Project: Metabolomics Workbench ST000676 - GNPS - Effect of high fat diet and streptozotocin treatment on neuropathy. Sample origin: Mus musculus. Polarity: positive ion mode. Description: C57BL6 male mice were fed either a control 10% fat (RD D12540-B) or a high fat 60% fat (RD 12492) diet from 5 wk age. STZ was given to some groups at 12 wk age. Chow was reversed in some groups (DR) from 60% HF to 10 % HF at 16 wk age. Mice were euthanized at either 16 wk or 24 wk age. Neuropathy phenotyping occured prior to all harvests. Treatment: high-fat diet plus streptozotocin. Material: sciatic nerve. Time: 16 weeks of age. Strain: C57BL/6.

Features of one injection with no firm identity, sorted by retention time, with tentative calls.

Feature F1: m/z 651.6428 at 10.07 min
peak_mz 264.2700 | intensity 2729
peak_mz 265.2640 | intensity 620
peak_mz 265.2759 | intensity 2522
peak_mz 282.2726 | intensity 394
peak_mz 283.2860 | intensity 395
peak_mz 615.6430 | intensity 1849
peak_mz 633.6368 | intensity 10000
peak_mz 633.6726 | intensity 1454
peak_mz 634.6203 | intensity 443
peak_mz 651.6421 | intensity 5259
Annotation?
Candidate ion formulas, none certain: C46H83O+ 0.42.

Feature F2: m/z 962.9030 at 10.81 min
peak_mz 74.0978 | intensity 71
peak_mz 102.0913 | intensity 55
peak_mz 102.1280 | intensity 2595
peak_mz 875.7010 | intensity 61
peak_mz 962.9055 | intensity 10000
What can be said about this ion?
Ion formula probably C61H118NO6+. What was isolated is the M+2 isotope of that ion. (p = 0.67)

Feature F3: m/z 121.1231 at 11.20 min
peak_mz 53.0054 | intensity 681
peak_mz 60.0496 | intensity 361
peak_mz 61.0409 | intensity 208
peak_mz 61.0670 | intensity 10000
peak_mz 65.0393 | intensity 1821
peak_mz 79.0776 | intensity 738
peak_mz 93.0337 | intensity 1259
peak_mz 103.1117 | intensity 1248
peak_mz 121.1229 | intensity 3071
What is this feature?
Ion formula probably C6H17O2+.

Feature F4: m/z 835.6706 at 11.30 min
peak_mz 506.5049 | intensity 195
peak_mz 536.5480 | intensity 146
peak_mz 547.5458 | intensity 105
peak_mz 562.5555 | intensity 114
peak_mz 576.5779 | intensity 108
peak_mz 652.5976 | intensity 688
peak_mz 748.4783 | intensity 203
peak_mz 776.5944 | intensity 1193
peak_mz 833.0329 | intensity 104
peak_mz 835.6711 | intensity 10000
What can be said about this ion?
Probably SM 44:5;O2, C49H92N2O6P, as [M]+. (p = 0.73).
Peak formulas, by exact mass: 835.6711: C49H92N2O6P+ precursor; 776.5944: C46H83NO6P+ (C3H9N lost); 562.5555: C37H72NO2+; 547.5458: C37H71O2+

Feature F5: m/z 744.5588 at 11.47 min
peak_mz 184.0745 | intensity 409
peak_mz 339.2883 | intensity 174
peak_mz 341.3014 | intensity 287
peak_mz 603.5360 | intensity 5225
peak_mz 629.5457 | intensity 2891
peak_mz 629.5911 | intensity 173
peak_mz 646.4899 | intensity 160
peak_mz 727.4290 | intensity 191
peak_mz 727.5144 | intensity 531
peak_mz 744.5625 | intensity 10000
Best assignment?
Losses from the precursor: C2H8NO4P to 603.5360. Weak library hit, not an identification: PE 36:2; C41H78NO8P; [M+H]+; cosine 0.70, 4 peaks.
